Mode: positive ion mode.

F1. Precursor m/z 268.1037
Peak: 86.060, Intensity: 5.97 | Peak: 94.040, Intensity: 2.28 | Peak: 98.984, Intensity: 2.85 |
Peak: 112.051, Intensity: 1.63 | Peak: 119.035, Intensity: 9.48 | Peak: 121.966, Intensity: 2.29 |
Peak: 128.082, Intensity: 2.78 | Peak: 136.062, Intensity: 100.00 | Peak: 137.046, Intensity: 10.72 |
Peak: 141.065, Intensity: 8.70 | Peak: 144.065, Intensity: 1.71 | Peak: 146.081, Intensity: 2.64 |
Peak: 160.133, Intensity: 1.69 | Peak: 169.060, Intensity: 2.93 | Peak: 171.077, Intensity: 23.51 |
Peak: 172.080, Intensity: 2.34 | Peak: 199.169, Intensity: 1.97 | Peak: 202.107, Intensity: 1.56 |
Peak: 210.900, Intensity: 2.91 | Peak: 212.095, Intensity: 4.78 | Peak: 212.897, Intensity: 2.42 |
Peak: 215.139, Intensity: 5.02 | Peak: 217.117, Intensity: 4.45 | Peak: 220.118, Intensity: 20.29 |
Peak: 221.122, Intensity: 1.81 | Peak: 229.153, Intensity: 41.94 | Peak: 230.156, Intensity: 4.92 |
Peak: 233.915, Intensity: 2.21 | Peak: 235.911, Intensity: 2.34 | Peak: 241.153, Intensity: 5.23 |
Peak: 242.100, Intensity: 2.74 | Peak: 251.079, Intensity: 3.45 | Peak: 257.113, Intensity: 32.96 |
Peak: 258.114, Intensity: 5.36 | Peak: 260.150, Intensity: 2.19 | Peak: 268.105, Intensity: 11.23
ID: Fragments with one fitting formula: 141.065 C6H9N2O2+, 137.046 C5H5N4O+, 136.062 C5H6N5+, 119.035 C5H3N4+, 86.060 C4H8NO+. Retention time: 501 s.

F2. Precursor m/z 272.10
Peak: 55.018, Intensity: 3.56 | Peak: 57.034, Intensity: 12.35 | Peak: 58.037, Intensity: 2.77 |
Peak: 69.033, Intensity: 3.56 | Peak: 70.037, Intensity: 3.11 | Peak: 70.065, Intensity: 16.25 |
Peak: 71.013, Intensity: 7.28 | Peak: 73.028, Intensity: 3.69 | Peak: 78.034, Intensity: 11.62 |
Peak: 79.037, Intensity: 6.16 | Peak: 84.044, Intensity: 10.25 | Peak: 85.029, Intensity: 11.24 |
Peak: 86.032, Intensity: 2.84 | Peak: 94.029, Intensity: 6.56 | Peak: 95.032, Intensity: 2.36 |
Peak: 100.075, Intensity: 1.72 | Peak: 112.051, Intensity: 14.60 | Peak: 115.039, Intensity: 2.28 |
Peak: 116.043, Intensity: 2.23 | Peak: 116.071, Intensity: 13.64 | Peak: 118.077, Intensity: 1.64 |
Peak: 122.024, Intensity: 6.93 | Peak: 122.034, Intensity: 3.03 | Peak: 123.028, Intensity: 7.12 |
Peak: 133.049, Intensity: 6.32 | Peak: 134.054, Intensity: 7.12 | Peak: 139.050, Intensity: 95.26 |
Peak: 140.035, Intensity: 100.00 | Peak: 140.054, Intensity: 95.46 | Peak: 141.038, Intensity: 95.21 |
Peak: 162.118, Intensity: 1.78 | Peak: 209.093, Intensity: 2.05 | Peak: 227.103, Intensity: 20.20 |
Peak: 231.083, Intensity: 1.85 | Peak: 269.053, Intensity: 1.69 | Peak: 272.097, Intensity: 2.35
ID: Fragments with one fitting formula: 139.050 C6H7N2O2+, 133.049 C5H9O4+, 116.071 C5H10NO2+, 112.051 C4H6N3O+, 94.029 C5H4NO+, 85.029 C4H5O2+, 84.044 C4H6NO+, 78.034 C5H4N+, 71.013 C3H3O2+, 70.065 C4H8N+, 57.034 C3H5O+. Retention time: 512 s.

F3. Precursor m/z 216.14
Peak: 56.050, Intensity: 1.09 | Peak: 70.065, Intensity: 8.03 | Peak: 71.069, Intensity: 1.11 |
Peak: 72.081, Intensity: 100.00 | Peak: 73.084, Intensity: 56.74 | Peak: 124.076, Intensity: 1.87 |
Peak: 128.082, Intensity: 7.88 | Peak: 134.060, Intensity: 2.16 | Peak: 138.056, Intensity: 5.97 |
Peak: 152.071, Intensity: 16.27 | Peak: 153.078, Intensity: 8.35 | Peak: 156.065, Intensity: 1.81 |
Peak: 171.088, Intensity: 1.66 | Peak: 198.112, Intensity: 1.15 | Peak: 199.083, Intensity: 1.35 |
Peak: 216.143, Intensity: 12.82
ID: Fragments with one fitting formula: 72.081 C4H10N+, 70.065 C4H8N+. Retention time: 497 s.

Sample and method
Organism: Homo sapiens
MS platform: Q Exactive
This injection: clinical group: resistant hypertension patients; smoking: NonSmoker; method: pHILIC, Q Exactive, positive mode MS/MS; material: urine; extract: chloroform/methanol/water (1:3:1)
Study: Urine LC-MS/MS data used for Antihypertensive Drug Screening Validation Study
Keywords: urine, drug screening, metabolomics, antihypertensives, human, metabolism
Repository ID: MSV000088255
